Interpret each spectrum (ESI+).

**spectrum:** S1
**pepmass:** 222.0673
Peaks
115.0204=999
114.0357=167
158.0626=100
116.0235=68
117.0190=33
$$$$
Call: Formula candidates: C10H12N3OS+ (100% of fragment height). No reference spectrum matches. Observed at 7.3 min.

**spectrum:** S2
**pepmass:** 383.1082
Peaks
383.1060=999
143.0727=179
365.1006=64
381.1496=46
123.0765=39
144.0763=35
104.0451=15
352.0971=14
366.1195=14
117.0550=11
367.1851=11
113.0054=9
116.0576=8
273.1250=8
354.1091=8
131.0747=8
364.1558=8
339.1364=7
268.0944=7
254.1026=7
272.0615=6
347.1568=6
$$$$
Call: Formula candidates: C16H19N2O9+ (67% of fragment height). The first would be C16H18N2O9 as [M+H]+. Assuming C16H19N2O9+: peaks explained: 365.1006 C16H17N2O8+, 123.0765 C3H11N2O3+, 117.0550 C5H9O3+. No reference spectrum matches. Observed at 7.5 min.

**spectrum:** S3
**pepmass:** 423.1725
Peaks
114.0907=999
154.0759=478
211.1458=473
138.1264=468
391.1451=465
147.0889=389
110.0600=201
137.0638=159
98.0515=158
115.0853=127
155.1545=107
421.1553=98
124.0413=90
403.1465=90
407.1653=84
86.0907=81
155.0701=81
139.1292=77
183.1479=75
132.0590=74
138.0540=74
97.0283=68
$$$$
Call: Precursor loses CH4O to 391.1451. Fragments with one fitting formula: 155.1545 C9H19N2+, 115.0853 C5H11N2O+. No confident formula. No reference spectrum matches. Observed at 7.6 min.

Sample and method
Source: Bacteria (unidentified marine isolate)
Instrument: micrOTOF-Q II
Insecticidal activity class: C
Extract: ethyl acetate
Medium: A1 liquid medium
Material: bacterial culture extract
Method: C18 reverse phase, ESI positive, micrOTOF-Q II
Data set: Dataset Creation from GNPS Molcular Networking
Keywords: Marine, Bacteria
Repository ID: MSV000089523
